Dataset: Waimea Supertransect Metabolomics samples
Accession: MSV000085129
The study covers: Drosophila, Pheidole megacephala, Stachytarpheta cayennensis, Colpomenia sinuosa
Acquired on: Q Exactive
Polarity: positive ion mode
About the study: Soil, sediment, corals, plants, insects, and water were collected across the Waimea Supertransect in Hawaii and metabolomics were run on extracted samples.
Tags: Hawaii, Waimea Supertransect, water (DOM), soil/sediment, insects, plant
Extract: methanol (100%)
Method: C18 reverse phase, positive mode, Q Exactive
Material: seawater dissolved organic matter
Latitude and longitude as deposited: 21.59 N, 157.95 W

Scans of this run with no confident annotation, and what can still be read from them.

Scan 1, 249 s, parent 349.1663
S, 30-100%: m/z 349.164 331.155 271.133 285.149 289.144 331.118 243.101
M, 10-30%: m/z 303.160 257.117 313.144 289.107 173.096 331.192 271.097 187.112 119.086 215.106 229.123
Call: Ion formula probably C19H25O6+. A better scan would help confirm this.
Assigned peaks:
349.164 C19H25O6+ precursor
331.155 C19H23O5+ loss of H2O
313.144 C19H21O4+ loss of 2 H2O
303.160 C18H23O4+ loss of CH2O2
289.144 C17H21O4+ loss of C2H4O2
289.107 C16H17O5+ loss of C3H8O
285.149 C18H21O3+ loss of CH2O2 + H2O
271.133 C17H19O3+ loss of C2H6O3
271.097 C16H15O4+ loss of C3H10O2
229.123 C15H17O2+ loss of C4H8O4
173.096 C12H13O+ loss of C7H12O5
119.086 C9H11+

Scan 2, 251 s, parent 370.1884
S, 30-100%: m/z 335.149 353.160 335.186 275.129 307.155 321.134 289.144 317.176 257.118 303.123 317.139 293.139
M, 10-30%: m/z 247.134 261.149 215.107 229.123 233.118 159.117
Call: Likely calcium adduct ion: CaC17H32NO5+.

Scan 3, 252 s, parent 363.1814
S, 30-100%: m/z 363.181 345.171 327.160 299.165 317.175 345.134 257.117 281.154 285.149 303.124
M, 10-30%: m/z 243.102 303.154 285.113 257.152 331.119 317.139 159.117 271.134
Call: C20H27O6+; most likely C20H26O6 as [M+H]+. No structure assigned.
Assigned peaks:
363.181 C20H27O6+ precursor
345.171 C20H25O5+ loss of H2O
327.160 C20H23O4+ loss of 2 H2O
317.175 C19H25O4+ loss of CH2O2
317.139 C18H21O5+ loss of C2H6O
303.124 C17H19O5+ loss of C3H8O
299.165 C19H23O3+ loss of CH2O2 + H2O
285.149 C18H21O3+ loss of C2H6O3
285.113 C17H17O4+ loss of C3H10O2
281.154 C19H21O2+ loss of CH6O4
271.134 C17H19O3+ loss of C3H8O3
257.117 C16H17O3+ loss of C4H10O3
243.102 C15H15O3+ loss of C5H12O3
159.117 C12H15+

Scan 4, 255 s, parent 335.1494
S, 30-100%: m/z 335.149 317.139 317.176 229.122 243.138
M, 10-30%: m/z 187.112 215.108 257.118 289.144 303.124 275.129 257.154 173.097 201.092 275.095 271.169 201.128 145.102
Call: Composition C18H23O6+; not identified further. A better scan would help confirm this.
Assigned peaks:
335.149 C18H23O6+ precursor
317.139 C18H21O5+ loss of H2O
303.124 C17H19O5+ loss of CH4O
289.144 C17H21O4+ loss of CH2O2
275.129 C16H19O4+ loss of C2H4O2
257.154 C17H21O2+ loss of CH2O4
257.118 C16H17O3+ loss of C2H6O3
243.138 C16H19O2+ loss of C2H4O4
229.122 C15H17O2+ loss of C3H6O4
215.108 C14H15O2+ loss of C4H8O4
201.128 C14H17O+ loss of C4H6O5
201.092 C13H13O2+ loss of C5H10O4
187.112 C13H15O+ loss of C5H8O5
173.097 C12H13O+ loss of C6H10O5
145.102 C11H13+ loss of C7H10O6

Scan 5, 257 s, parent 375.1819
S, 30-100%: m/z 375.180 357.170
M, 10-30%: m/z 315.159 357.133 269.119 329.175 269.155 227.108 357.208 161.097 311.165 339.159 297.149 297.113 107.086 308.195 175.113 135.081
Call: Ion formula probably C21H27O6+.
Assigned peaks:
375.180 C21H27O6+ precursor
357.170 C21H25O5+ loss of H2O
329.175 C20H25O4+ loss of CH2O2
315.159 C19H23O4+ loss of C2H4O2
311.165 C20H23O3+ loss of CH2O2 + H2O
297.149 C19H21O3+ loss of C2H6O3
297.113 C18H17O4+ loss of C3H10O2
269.155 C18H21O2+ loss of C3H6O4
269.119 C17H17O3+ loss of C4H10O3
227.108 C15H15O2+ loss of C6H12O4
175.113 C12H15O+
161.097 C11H13O+
135.081 C9H11O+
107.086 C8H11+

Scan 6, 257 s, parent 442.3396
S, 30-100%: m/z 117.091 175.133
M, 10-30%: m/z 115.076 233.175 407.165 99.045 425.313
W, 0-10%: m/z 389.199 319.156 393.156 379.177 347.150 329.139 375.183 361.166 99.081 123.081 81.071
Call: C21H48NO8+; most likely C21H44O8 as [M+NH4]+. No structure assigned. A better scan would help confirm this.
Assigned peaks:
425.313 C21H45O8+ loss of NH3
175.133 C9H19O3+
123.081 C8H11O+
117.091 C6H13O2+
115.076 C6H11O2+
99.081 C6H11O+
99.045 C5H7O2+
81.071 C6H9+

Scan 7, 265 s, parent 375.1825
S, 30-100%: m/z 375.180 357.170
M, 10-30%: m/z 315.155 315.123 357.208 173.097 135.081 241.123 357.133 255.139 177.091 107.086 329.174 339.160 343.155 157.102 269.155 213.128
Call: Ion formula probably C21H27O6+. A better scan would help confirm this.
Assigned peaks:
375.180 C21H27O6+ precursor
357.170 C21H25O5+ loss of H2O
343.155 C20H23O5+ loss of CH4O
339.160 C21H23O4+ loss of 2 H2O
315.123 C18H19O5+ loss of C3H8O
269.155 C18H21O2+ loss of C3H6O4
255.139 C17H19O2+ loss of C4H8O4
241.123 C16H17O2+ loss of C5H10O4
213.128 C15H17O+ loss of C6H10O5
177.091 C11H13O2+ loss of C10H14O4
173.097 C12H13O+
157.102 C12H13+
135.081 C9H11O+
107.086 C8H11+

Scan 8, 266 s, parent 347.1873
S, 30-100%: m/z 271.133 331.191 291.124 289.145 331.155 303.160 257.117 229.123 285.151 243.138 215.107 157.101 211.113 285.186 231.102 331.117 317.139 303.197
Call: Ion formula probably C20H27O5+. A better scan would help confirm this.
Assigned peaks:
331.155 C19H23O5+ loss of CH4
317.139 C18H21O5+ loss of C2H6
303.197 C19H27O3+ loss of CO2
303.160 C18H23O4+ loss of C2H4O
291.124 C16H19O5+ loss of C4H8
289.145 C17H21O4+ loss of C3H6O
285.186 C19H25O2+ loss of CH2O3
285.151 C18H21O3+ loss of C2H6O2
271.133 C17H19O3+ loss of C3H8O2
243.138 C16H19O2+ loss of C4H8O3
231.102 C14H15O3+ loss of C6H12O2
229.123 C15H17O2+ loss of C5H10O3
215.107 C14H15O2+ loss of C6H12O3
211.113 C15H15O+ loss of C5H12O4
157.101 C12H13+ loss of C8H14O5

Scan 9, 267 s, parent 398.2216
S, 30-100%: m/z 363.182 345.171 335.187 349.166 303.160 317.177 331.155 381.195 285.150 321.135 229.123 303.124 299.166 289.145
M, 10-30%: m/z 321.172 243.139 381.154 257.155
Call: Losses from the precursor: NH3 to 381.195. No confident formula. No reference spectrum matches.

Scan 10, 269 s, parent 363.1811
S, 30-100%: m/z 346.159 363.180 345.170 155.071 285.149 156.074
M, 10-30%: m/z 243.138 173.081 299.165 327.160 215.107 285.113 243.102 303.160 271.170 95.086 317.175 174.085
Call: Losses from the precursor: C2H4O2 to 303.160, CH2O2 + H2O to 299.165. By mass alone: 95.086 C7H11+. No confident formula. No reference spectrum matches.

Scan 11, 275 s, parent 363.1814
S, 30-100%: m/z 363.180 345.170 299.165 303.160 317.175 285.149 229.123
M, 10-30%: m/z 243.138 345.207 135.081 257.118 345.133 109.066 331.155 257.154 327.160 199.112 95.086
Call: C20H27O6+; most likely C20H26O6 as [M+H]+. No structure assigned.
Assigned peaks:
363.180 C20H27O6+ precursor
345.170 C20H25O5+ loss of H2O
331.155 C19H23O5+ loss of CH4O
327.160 C20H23O4+ loss of 2 H2O
317.175 C19H25O4+ loss of CH2O2
303.160 C18H23O4+ loss of C2H4O2
299.165 C19H23O3+ loss of CH2O2 + H2O
285.149 C18H21O3+ loss of C2H6O3
257.154 C17H21O2+ loss of C3H6O4
257.118 C16H17O3+ loss of C4H10O3
243.138 C16H19O2+ loss of C4H8O4
229.123 C15H17O2+ loss of C5H10O4
199.112 C14H15O+ loss of C6H12O5
135.081 C9H11O+
109.066 C7H9O+
95.086 C7H11+

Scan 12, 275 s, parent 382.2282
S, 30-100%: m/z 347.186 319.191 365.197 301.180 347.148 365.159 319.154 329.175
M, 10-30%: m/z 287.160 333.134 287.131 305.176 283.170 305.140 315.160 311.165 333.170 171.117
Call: By mass alone: 171.117 C13H15+. No confident formula. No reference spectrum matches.

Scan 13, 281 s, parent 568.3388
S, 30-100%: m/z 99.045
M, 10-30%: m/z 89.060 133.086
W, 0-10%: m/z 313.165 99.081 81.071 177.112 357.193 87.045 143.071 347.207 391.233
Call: By mass alone: 99.081 C6H11O+, 99.045 C5H7O2+, 89.060 C4H9O2+. Commonly read as 89.060 (polyethylene glycol unit), though other structures fit. Formula candidates: C28H52NNaO7P+ 0.44; C30H51NO7P+ 0.38. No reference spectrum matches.

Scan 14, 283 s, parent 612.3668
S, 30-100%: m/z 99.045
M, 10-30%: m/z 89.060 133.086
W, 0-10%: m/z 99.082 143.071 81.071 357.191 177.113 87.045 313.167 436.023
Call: Formula candidates: C32H55NO8P+ 0.62. Under C32H55NO8P+: peaks explained: 143.071 C7H11O3+, 99.082 C6H11O+, 99.045 C5H7O2+, 81.071 C6H9+. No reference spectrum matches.

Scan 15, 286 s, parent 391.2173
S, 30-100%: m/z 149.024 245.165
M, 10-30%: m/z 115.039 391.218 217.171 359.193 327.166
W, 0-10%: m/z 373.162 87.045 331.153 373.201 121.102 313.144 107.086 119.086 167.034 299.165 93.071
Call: Losses from the precursor: CH4O to 359.193. By mass alone: 121.102 C9H13+, 119.086 C9H11+, 115.039 C5H7O3+, 107.086 C8H11+, 93.071 C7H9+, 87.045 C4H7O2+. No confident formula. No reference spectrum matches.

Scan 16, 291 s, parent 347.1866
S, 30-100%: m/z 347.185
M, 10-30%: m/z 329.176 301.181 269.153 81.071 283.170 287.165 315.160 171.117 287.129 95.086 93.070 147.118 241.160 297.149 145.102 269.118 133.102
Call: Ion formula probably C20H27O5+.
Assigned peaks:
347.185 C20H27O5+ precursor
329.176 C20H25O4+ loss of H2O
315.160 C19H23O4+ loss of CH4O
301.181 C19H25O3+ loss of CH2O2
297.149 C19H21O3+ loss of CH6O2
287.165 C18H23O3+ loss of C2H4O2
287.129 C17H19O4+ loss of C3H8O
283.170 C19H23O2+ loss of CH2O2 + H2O
269.118 C17H17O3+ loss of C3H10O2
241.160 C17H21O+ loss of C3H6O4
171.117 C13H15+ loss of C7H12O5
147.118 C11H15+
145.102 C11H13+
133.102 C10H13+
95.086 C7H11+
93.070 C7H9+
81.071 C6H9+

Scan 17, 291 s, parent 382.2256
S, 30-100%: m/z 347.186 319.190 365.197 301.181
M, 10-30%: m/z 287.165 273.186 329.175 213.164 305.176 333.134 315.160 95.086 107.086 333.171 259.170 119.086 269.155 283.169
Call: By mass alone: 119.086 C9H11+, 107.086 C8H11+, 95.086 C7H11+. No confident formula. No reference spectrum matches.

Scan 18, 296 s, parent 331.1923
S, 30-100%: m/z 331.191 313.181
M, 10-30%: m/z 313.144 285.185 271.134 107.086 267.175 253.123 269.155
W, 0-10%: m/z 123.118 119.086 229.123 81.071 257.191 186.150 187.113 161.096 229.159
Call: Ion formula probably C20H27O4+. A better scan would help confirm this.
Assigned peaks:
331.191 C20H27O4+ precursor
313.181 C20H25O3+ loss of H2O
285.185 C19H25O2+ loss of CH2O2
271.134 C17H19O3+ loss of C3H8O
269.155 C18H21O2+ loss of C2H6O2
267.175 C19H23O+ loss of CH2O2 + H2O
257.191 C18H25O+ loss of C2H2O3
253.123 C17H17O2+ loss of C3H10O2
229.159 C16H21O+ loss of C4H6O3
229.123 C15H17O2+ loss of C5H10O2
187.113 C13H15O+ loss of C7H12O3
161.096 C11H13O+ loss of C9H14O3
123.118 C9H15+
119.086 C9H11+
107.086 C8H11+
81.071 C6H9+

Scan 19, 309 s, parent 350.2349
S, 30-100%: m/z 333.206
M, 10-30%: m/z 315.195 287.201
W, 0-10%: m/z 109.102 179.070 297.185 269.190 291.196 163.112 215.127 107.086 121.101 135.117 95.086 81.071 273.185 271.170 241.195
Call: By mass alone: 121.101 C9H13+, 109.102 C8H13+, 107.086 C8H11+. No confident formula. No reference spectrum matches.

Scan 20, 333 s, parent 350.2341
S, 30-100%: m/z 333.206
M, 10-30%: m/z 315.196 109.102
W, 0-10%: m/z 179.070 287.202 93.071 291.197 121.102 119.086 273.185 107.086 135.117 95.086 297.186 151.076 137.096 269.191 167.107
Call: C20H32NO4+; most likely C20H28O4 as [M+NH4]+. No structure assigned. A better scan would help confirm this.
Assigned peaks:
333.206 C20H29O4+ loss of NH3
315.196 C20H27O3+ loss of H2O + NH3
297.186 C20H25O2+ loss of 2 H2O + NH3
291.197 C18H27O3+ loss of C2H5NO
287.202 C19H27O2+ loss of CH5NO2
273.185 C18H25O2+ loss of C2H7NO2
269.191 C19H25O+ loss of CH7NO3
167.107 C10H15O2+ loss of C10H17NO2
151.076 C9H11O2+ loss of C11H21NO2
137.096 C9H13O+
135.117 C10H15+
121.102 C9H13+
119.086 C9H11+
109.102 C8H13+
107.086 C8H11+
95.086 C7H11+
93.071 C7H9+

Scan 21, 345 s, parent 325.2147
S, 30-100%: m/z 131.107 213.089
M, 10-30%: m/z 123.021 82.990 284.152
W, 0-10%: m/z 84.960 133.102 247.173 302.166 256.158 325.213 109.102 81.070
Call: Ion formula probably C15H34O5P+.
Assigned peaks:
325.213 C15H34O5P+ precursor
213.089 C7H18O5P+ loss of C8H16
133.102 C10H13+ loss of C5H21O5P
131.107 C7H15O2+ loss of C8H19O3P
123.021 C3H8O3P+
109.102 C8H13+
82.990 H4O3P+

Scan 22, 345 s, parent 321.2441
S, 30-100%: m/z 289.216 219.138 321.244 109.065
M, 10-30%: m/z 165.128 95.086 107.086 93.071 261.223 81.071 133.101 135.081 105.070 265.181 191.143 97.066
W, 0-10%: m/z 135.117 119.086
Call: Composition C20H33O3+; not identified further.
Assigned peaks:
321.244 C20H33O3+ precursor
265.181 C16H25O3+ loss of C4H8
261.223 C18H29O+ loss of C2H4O2
219.138 C14H19O2+ loss of C6H14O
165.128 C11H17O+ loss of C9H16O2
135.117 C10H15+ loss of C10H18O3
135.081 C9H11O+ loss of C11H22O2
133.101 C10H13+ loss of C10H20O3
119.086 C9H11+
109.065 C7H9O+
107.086 C8H11+
105.070 C8H9+
97.066 C6H9O+
95.086 C7H11+
93.071 C7H9+
81.071 C6H9+

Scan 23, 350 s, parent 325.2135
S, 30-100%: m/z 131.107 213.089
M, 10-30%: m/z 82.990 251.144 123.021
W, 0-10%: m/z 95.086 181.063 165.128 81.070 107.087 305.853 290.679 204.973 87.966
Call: Ion formula probably C15H34O5P+.
Assigned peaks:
213.089 C7H18O5P+ loss of C8H16
181.063 C6H14O4P+ loss of C9H20O
165.128 C11H17O+ loss of C4H17O4P
131.107 C7H15O2+ loss of C8H19O3P
123.021 C3H8O3P+
107.087 C8H11+
95.086 C7H11+
82.990 H4O3P+
81.070 C6H9+

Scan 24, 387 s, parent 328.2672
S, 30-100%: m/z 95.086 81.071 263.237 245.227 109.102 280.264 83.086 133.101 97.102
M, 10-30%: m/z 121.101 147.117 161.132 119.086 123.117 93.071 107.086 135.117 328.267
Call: Losses from the precursor: CH4S to 280.264. Formula candidates: C19H38NOS+ 0.59. Top candidate: [M+H]+ of C19H37NOS. Under C19H38NOS+: fragments: 280.264 C18H34NO+, 263.237 C18H31O+, 245.227 C18H29+, 161.132 C12H17+, 147.117 C11H15+, 135.117 C10H15+, 133.101 C10H13+, 123.117 C9H15+, 121.101 C9H13+, 119.086 C9H11+, 109.102 C8H13+, 107.086 C8H11+, 97.102 C7H13+, 95.086 C7H11+, 93.071 C7H9+, 83.086 C6H11+, 81.071 C6H9+. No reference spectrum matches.

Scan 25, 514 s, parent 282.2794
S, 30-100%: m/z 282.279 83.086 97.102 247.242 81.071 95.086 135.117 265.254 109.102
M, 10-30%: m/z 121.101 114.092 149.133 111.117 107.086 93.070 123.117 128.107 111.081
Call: Tentatively the lipid FA 18:1 amide (C18H35NO, [M+H]+).
Assigned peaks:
282.279 C18H36NO+ precursor
265.254 C18H33O+ loss of NH3
247.242 C18H31+ loss of H2O + NH3
149.133 C11H17+ loss of C7H19NO
135.117 C10H15+ loss of C8H21NO
128.107 C7H14NO+ loss of C11H22
123.117 C9H15+ loss of C9H21NO
121.101 C9H13+ loss of C9H23NO
114.092 C6H12NO+ loss of C12H24
111.117 C8H15+ loss of C10H21NO
111.081 C7H11O+ loss of C11H25N
109.102 C8H13+ loss of C10H23NO
107.086 C8H11+ loss of C10H25NO
97.102 C7H13+ loss of C11H23NO
95.086 C7H11+ loss of C11H25NO
93.070 C7H9+ loss of C11H27NO
83.086 C6H11+ loss of C12H25NO
81.071 C6H9+
